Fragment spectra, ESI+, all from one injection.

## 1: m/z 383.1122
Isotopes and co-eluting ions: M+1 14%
[136.0621  100 <C5H6N5+>; 248.0576  77; 250.0934  19 <C10H12N5O3+>; 188.0383  14 <C7H10NO3S+>; 204.0678  10; 249.0611  6; 142.0497  6 <C6H8NO3+>; 97.0290  5 <C5H5O2+>; 145.0556  4; 134.0275  4; 104.0533  3; 170.0817  3; 56.0506  3; 115.0213  3; 160.0428  2; 186.0587  2; 189.0452  2; 144.0244  2; 137.0658  2]
ID: C14H19N6O5S+; most likely C14H18N6O5S as [M+H]+. No structure assigned. Likely class: 5'-deoxyribonucleosides. Retention time: 2.4 min. CE 30.

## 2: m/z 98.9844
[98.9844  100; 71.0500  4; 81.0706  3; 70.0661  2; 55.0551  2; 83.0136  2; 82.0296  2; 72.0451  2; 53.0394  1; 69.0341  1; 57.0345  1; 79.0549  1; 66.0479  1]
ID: Unknown. Retention time: 2.4 min. CE 30.

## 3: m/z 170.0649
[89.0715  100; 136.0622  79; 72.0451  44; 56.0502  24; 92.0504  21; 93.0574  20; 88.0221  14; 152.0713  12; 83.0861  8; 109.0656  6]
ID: Low-mass fragments fit 109.0656 C7H9O+, 83.0861 C6H11+, 72.0451 C3H6NO+. Retention time: 2.4 min. CE 30.

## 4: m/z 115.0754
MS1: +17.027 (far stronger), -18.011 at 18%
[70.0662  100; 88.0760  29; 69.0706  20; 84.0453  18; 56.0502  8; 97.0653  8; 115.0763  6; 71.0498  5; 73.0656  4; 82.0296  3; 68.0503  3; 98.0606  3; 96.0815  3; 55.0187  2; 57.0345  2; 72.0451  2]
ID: Precursor loses CH2O2 to 69.0706. Low-mass fragments fit 97.0653 C6H9O+, 56.0502 C3H6N+. Retention time: 2.4 min. CE 30.

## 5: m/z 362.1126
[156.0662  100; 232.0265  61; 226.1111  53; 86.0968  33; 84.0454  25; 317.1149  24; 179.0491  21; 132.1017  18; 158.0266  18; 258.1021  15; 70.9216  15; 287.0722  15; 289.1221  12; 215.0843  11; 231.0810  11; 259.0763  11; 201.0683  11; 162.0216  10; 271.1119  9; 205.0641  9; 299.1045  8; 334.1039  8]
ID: Low-mass fragments fit 156.0662 C7H10NO3+, 86.0968 C5H12N+. Retention time: 2.4 min. CE 30.

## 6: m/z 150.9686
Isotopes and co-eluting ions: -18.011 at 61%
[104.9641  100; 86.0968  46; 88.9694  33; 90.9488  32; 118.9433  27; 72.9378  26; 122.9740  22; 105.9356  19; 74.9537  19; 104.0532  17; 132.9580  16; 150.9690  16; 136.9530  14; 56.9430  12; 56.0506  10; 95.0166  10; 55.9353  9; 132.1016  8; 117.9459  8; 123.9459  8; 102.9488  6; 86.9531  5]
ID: Reads as inorganic or metal-containing ion. Retention time: 2.4 min. CE 30.

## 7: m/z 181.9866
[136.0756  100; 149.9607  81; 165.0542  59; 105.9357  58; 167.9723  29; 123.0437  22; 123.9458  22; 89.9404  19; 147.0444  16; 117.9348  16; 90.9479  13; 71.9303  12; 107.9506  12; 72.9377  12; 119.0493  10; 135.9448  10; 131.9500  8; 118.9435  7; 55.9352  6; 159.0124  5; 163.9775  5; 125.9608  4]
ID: Reads as inorganic or metal-containing ion. Retention time: 2.4 min. CE 30.

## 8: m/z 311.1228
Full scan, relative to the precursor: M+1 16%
[136.0758  100 <C8H10NO+>; 148.0612  10 <C5H10NO4+>; 137.0797  4; 84.0454  4; 147.0449  3; 311.1229  2 <C14H19N2O6+ precursor>; 86.0969  2]
ID: [M+H]+ of C14H18N2O6; a weak lead is tyrosylglutamic acid, NC(Cc1ccc(O)cc1)C(=O)NC(CCC(=O)O)C(=O)O or something close to it. Likely class: Carboxylic acids and derivatives. Retention time: 2.5 min. CE 30.
Candidates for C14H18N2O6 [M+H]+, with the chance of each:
tyrosylglutamic acid, NC(Cc1ccc(O)cc1)C(=O)NC(CCC(=O)O)C(=O)O (0.69)
something else (0.31)

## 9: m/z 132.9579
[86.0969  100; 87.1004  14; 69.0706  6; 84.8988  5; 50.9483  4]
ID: Reads as inorganic or metal-containing ion. This scan alone may not settle the call. The spectrum may be mixed. Retention time: 2.5 min. CE 30.

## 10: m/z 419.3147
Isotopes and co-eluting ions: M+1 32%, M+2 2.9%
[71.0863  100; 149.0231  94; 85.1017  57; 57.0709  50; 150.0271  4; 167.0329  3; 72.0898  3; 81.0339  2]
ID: Low-mass fragments fit 85.1017 C6H13+, 71.0863 C5H11+. Retention time: 2.5 min. CE 30.

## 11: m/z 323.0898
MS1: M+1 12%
[156.0647  100; 174.0764  44 <C7H12NO4+>; 193.0650  17 <C6H13N2O3S+>; 173.0917  16 <C7H13N2O3+>; 81.0340  16 <C5H5O+>; 184.0601  15 <C8H10NO4+>; 130.0505  11 <C5H8NO3+>; 84.0454  11 <C4H6NO+>; 277.0861  10 <C10H17N2O5S+ (CH2O2 lost)>; 157.0686  6; 128.0706  6 <C6H10NO2+>; 259.0767  4; 241.0662  4; 148.0426  3; 110.0606  3; 183.0766  3; 175.0543  3; 194.0663  2; 176.0381  2; 138.0558  2]
ID: C11H19N2O7S+; most likely C11H18N2O7S as [M+H]+. No structure assigned. Likely class: Carboxylic acids and derivatives. Retention time: 2.5 min. CE 30.
Candidates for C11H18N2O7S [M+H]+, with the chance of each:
CC(NC(CCC(=O)O)C(=O)O)C(=O)NC(CS)C(=O)O (in silico) (0.15)
something else (0.85)

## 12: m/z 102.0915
[85.0288  100; 74.0971  63 <C4H12N+ (CO lost)>; 60.0451  37 <C2H6NO+ (C3H6 lost)>; 58.0659  33 <C3H8N+ (C2H4O lost)>; 56.0503  28 <C3H6N+ (C2H6O lost)>; 84.0453  18; 87.0688  15; 72.0816  14 <C4H10N+ (CH2O lost)>; 57.0344  13 <C3H5O+ (C2H7N lost)>; 55.0551  7 <C4H7+ (CH5NO lost)>; 71.0737  6; 86.0613  3; 59.0497  3]
ID: Composition C5H12NO+; not identified further. Retention time: 2.5 min. CE 30.

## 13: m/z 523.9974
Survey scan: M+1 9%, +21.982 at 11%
[152.0570  100 <C5H6N5O+>; 97.0291  10 <C5H5O2+>]
ID: [M+H]+ of C10H16N5O14P3; probably Guanosine triphosphate, Nc1nc2c(ncn2C2OC(COP(=O)(O)OP(=O)(O)OP(=O)(O)O)C(O)C2O)c(=O)[nH]1 or a near isomer. Likely class: Purine nucleotides. Retention time: 2.5 min. CE 30.
Candidates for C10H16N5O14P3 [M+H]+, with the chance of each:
Guanosine triphosphate, Nc1nc2c(ncn2C2OC(COP(=O)(O)OP(=O)(O)OP(=O)(O)O)C(O)C2O)c(=O)[nH]1 (0.34)
8-hydroxy-ATP, Nc1ncnc2c1nc(O)n2C1OC(COP(=O)(O)OP(=O)(O)OP(=O)(O)O)C(O)C1O (0.07)
Nc1ncnc2c1N1OC1N2C1OC(COP(=O)(O)OP(=O)(O)OP(=O)(O)O)C(O)C1O (0.06)
N=c1nc(O)c2ncn(C3OC(COP(=O)(O)OP(=O)(O)O)C(OP(=O)(O)O)C3O)c2[nH]1 (0.04)
something else (0.49)

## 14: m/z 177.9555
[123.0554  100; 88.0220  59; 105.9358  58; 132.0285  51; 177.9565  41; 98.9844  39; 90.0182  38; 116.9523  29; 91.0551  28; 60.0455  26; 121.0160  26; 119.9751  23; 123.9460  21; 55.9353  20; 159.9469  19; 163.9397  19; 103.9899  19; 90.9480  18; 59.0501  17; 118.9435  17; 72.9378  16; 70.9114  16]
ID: Reads as iron adduct ion (FeC4H5NO2Na+). Retention time: 2.5 min. CE 30.

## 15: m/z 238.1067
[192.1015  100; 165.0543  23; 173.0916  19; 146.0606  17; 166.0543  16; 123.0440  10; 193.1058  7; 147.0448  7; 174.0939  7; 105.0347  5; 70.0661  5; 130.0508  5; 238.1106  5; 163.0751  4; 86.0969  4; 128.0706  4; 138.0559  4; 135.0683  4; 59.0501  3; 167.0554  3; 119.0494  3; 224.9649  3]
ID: Ion formula probably C12H16NO4+. The call may need more than this one scan. Retention time: 2.5 min. CE 30.

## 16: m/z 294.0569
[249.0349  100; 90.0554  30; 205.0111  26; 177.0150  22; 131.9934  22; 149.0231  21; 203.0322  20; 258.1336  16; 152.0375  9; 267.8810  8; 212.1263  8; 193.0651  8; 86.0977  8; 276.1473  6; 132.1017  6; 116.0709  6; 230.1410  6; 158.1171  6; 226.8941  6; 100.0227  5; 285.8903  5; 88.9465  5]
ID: Low-mass fragments fit 116.0709 C5H10NO2+, 90.0554 C3H8NO2+. Retention time: 2.5 min. CE 30.

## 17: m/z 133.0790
[86.0970  100 <C5H12N+ (HNS lost)>; 87.1004  8; 110.9522  3; 69.0706  3; 78.9483  3]
ID: Ion formula probably C5H13N2S+. Retention time: 2.5 min. CE 30.

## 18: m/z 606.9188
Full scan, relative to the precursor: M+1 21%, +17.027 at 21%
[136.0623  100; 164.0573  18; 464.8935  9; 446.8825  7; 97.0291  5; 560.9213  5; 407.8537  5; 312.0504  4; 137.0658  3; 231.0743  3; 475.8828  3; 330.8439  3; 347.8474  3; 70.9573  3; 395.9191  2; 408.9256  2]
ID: Low-mass fragments fit 164.0573 C6H6N5O+, 136.0623 C5H6N5+, 97.0291 C5H5O2+. Retention time: 2.5 min. CE 30.

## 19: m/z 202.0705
[156.0663  100 <C7H10NO3+ (CH2O2 lost)>; 84.0453  29 <C4H6NO+>; 130.0503  13 <C5H8NO3+ (C3H4O2 lost)>; 184.0602  11 <C8H10NO4+ (H2O lost)>; 90.0555  8 <C3H8NO2+>; 114.0552  6 <C5H8NO2+ (C3H4O3 lost)>; 128.0706  5 <C6H10NO2+ (C2H2O3 lost)>; 102.0561  4; 136.0623  4; 161.0965  3; 157.0700  3; 155.0820  2; 95.0862  2]
ID: C8H12NO5+; most likely C8H11NO5 as [M+H]+. No structure assigned. Likely class: Carboxylic acids and derivatives. Retention time: 2.5 min. CE 30.
Candidates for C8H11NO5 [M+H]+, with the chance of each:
1-(1-carboxyethyl)-5-oxopyrrolidine-2-carboxylic acid, CC(C(=O)O)N1C(=O)CCC1C(=O)O (0.27)
1-(2-carboxyethyl)-5-oxopyrrolidine-2-carboxylic acid, O=C(O)CCN1C(=O)CCC1C(=O)O (0.05)
something else (0.68)

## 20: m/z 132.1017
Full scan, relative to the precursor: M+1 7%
[86.0969  100 <C5H12N+ (CH2O2 lost)>; 87.1004  3; 132.1017  3 <C6H14NO2+ precursor>; 71.6448  2]
ID: [M+H]+ of C6H13NO2; a weak lead is Leucine, CC(C)CC(N)C(=O)O or something close to it. Likely class: Carboxylic acids and derivatives. Retention time: 2.5 min. CE 30.
Candidates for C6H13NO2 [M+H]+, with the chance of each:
Leucine, CC(C)CC(N)C(=O)O (0.56)
Isoleucine, CCC(C)C(N)C(=O)O (0.08)
something else (0.36)

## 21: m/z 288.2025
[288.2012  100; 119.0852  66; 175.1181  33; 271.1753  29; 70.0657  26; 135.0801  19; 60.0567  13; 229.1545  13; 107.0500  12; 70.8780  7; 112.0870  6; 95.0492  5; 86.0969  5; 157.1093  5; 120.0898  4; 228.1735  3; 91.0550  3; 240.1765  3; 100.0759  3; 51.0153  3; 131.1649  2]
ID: Low-mass fragments fit 157.1093 C6H13N4O+, 112.0870 C5H10N3+, 86.0969 C5H12N+, 70.0657 C4H8N+. Retention time: 2.5 min. CE 30.

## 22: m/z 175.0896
[130.0325  100 <C5H8NOS+ (C2H7N lost)>; 88.0221  76 <C3H6NS+ (C4H9NO lost)>; 84.0453  11 <C4H6NO+ (C3H9NS lost)>; 175.0896  10 <C7H15N2OS+ precursor>; 148.0426  8; 86.0068  6 <C3H4NS+ (C4H11NO lost)>; 112.0217  4 <C5H6NS+ (C2H9NO lost)>; 105.0011  3; 114.9568  3; 128.0705  3; 129.1021  3; 131.0354  2; 98.9844  2; 158.0268  2; 117.9798  2]
ID: C7H15N2OS+; most likely C7H14N2OS as [M+H]+. No structure assigned. Retention time: 2.5 min. CE 30.
Candidates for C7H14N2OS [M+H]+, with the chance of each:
N,N-dimethylmorpholine-4-carbothioamide, CN(C)C(=S)N1CCOCC1 (0.36)
something else (0.64)

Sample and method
Species: Homo sapiens
MS platform: Agilent 6545 QTOF
Extract: 80% methanol
Genotype: control (empty vector)
Material: breast cancer cells
Strain: MDA-MB-231
Sample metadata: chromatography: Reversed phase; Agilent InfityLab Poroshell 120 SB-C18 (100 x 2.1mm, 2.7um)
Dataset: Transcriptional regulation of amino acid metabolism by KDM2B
